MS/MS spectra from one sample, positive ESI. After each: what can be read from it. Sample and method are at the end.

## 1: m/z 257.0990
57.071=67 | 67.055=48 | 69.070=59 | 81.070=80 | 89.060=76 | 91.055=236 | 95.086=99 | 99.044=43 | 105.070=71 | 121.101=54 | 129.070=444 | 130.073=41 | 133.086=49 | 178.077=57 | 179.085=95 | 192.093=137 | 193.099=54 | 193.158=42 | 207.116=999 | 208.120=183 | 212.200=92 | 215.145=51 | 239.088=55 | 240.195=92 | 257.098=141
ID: By mass alone: 129.070 C10H9+, 105.070 C8H9+, 95.086 C7H11+, 91.055 C7H7+, 89.060 C4H9O2+, 81.070 C6H9+, 69.070 C5H9+, 57.071 C4H9+. It comes off at 849 s.

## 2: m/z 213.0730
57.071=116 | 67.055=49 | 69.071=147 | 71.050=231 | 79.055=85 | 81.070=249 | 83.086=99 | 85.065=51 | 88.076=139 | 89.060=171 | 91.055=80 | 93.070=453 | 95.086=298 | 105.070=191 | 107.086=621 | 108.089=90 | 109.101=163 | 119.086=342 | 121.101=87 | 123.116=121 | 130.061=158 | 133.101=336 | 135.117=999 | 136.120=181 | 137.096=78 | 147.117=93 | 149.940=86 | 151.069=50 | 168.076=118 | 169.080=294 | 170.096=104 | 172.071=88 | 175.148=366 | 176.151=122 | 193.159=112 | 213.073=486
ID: By mass alone: 172.071 C6H10N3O3+, 89.060 C4H9O2+, 85.065 C5H9O+, 83.086 C6H11+, 81.070 C6H9+, 71.050 C4H7O+, 69.071 C5H9+, 57.071 C4H9+. It comes off at 847 s.

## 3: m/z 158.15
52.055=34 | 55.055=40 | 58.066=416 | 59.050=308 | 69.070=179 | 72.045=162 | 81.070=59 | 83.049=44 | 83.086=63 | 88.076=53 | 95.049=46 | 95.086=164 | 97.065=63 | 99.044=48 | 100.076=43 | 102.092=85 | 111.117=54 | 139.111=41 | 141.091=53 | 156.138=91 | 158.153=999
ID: No confident match or formula. It comes off at 845 s.

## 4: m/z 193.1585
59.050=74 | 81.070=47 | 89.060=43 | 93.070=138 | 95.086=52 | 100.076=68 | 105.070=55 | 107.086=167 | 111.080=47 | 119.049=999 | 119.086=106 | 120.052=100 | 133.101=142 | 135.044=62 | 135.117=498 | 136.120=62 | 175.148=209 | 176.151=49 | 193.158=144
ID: By mass alone: 135.117 C10H15+, 133.101 C10H13+, 119.086 C9H11+, 107.086 C8H11+, 105.070 C8H9+, 95.086 C7H11+, 93.070 C7H9+, 59.050 C3H7O+. It comes off at 847 s.

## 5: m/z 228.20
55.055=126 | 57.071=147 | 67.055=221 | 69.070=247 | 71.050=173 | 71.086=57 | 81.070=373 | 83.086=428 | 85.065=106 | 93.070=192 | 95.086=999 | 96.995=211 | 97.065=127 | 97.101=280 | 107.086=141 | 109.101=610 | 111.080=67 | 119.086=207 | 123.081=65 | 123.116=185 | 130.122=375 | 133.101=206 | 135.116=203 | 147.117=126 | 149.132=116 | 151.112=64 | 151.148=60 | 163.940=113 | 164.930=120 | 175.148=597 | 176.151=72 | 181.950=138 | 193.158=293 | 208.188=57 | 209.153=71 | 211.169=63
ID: Unassigned. It comes off at 844 s.

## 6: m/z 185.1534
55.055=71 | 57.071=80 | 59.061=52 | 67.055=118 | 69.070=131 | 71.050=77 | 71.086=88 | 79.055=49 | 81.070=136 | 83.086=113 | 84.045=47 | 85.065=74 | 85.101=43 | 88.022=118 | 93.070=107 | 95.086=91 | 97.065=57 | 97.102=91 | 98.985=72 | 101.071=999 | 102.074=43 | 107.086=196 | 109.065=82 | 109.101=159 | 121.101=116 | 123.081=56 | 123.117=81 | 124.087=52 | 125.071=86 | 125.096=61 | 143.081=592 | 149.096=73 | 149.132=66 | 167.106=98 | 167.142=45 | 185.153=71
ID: By mass alone: 125.096 C8H13O+, 123.117 C9H15+, 109.101 C8H13+, 97.102 C7H13+, 97.065 C6H9O+, 95.086 C7H11+, 85.065 C5H9O+, 83.086 C6H11+, 81.070 C6H9+, 71.086 C5H11+, 71.050 C4H7O+, 69.070 C5H9+, 67.055 C5H7+, 57.071 C4H9+, 55.055 C4H7+. It comes off at 843 s.

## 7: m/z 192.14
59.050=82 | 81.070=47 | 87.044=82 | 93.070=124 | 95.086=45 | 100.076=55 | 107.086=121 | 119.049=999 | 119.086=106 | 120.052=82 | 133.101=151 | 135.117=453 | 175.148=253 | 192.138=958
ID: By mass alone: 135.117 C10H15+, 133.101 C10H13+, 119.086 C9H11+, 107.086 C8H11+, 100.076 C5H10NO+, 93.070 C7H9+, 59.050 C3H7O+. It comes off at 847 s.

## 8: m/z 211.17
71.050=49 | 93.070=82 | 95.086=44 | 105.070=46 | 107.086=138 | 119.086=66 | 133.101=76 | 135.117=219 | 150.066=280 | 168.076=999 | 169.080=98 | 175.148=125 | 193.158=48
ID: By mass alone: 135.117 C10H15+, 107.086 C8H11+, 93.070 C7H9+. It comes off at 848 s.

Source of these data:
Source: Streptomyces griseoflavus
MS platform: Q Exactive
Preparation in this study: LC-purified hormaomycin analysed on a Q Exactive mass spectrometer.
Run details: method: Q Exactive; strain: W384; run type: standard; material: hormaomycin (LC purified)
Title: hormaomycin (Streptomyces griseoflavus W384)
